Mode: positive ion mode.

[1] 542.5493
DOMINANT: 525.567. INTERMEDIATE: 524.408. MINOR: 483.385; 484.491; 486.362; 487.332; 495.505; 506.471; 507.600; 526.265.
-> Ion formula probably C34H72NO3+. A better scan would help confirm this. Some main peaks are unassigned, so the spectrum may be mixed. Eluted at 65.8 min.

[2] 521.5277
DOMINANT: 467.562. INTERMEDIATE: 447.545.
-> Reads as inorganic or metal-containing ion. A better scan would help confirm this. Estimated probability 0.78. Eluted at 66.7 min.

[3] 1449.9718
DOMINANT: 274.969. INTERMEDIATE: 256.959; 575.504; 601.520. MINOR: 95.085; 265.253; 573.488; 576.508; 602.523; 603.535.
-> Ion formula probably C79H144NaO17P2+. Estimated probability 0.64. Eluted at 66.1 min.
Peaks:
- m/z 274.969 C3H10NaO9P2+
- m/z 265.253 C18H33O+
- m/z 256.959 C3H8NaO8P2+
- m/z 95.085 C7H11+

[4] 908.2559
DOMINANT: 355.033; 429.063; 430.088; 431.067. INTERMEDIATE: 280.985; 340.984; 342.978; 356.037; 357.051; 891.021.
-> Reads as siloxane background ion. A better scan would help confirm this. Estimated probability 0.93. Eluted at 66.5 min.

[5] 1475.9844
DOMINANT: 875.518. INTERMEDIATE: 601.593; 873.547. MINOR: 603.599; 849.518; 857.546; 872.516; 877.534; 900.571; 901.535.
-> Ion formula probably C81H146NaO17P2+. A better scan would help confirm this. Some main peaks are unassigned, so the spectrum may be mixed. Eluted at 66.6 min.

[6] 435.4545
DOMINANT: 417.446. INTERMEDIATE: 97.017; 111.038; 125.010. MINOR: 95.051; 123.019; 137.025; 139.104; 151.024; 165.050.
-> Ion formula probably C30H59O+. Estimated probability 0.55. Eluted at 66.0 min.
Peaks:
- m/z 417.446 C30H57+ (H2O lost)
Ranked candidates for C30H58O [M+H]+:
- triaconta-21,24-dien-11-ol, CCCCCC=CCC=CCCCCCCCCCC(O)CCCCCCCCCC: 0.14
- triaconta-21,24-dien-13-ol, CCCCCC=CCC=CCCCCCCCC(O)CCCCCCCCCCCC: 0.09
- something else: 0.77

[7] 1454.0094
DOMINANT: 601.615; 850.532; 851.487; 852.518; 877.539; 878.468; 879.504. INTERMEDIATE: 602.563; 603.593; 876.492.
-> Ion formula probably C81H147O17P2+. This ion alone may not settle the call. Some main peaks are unassigned, so the spectrum may be mixed. Eluted at 66.0 min.

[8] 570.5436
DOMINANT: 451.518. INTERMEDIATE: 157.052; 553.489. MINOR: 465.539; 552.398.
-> The ion is C35H72NO4+. A better scan would help confirm this. Some main peaks are unassigned, so the spectrum may be mixed. Eluted at 66.3 min.

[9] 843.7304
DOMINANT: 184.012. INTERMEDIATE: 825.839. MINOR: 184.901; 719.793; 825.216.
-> Ion formula probably C49H100N2O6P+. A better scan would help confirm this. Eluted at 66.2 min.

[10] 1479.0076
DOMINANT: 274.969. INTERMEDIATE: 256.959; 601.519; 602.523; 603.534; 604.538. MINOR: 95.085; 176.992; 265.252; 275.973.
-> Ion formula probably C81H148NaO17P2+. The selected precursor is its M+1 isotope peak. Eluted at 66.6 min.

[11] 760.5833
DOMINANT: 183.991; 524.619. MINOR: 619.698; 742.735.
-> Ion formula probably C42H83NO8P+. A better scan would help confirm this. Eluted at 66.4 min.

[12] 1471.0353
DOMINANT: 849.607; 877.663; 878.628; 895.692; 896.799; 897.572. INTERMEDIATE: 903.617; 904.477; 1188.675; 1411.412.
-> Ion formula probably C81H150NO17P2+. A better scan would help confirm this. Eluted at 66.5 min.

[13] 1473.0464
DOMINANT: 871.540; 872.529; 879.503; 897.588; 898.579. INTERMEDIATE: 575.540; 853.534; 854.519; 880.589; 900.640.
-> Ion formula probably C81H152NO17P2+. A better scan would help confirm this. Some main peaks are unassigned, so the spectrum may be mixed. Eluted at 66.0 min.

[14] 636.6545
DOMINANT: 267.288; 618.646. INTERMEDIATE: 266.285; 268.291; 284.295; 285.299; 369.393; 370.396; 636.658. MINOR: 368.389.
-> Ion formula probably C42H84NO2+. The selected precursor is its M+2 isotope peak. Eluted at 66.0 min.

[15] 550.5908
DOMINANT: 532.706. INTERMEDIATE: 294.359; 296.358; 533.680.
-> Ion formula probably C37H76NO+. A better scan would help confirm this. Eluted at 66.6 min.

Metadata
Organism: Homo sapiens
Acquired on: LTQ Orbitrap Velos
Time: 12 hours
Method: lipidomics, positive mode
Treatment: mock infection
Material: Calu-3 2B4 cells
Study: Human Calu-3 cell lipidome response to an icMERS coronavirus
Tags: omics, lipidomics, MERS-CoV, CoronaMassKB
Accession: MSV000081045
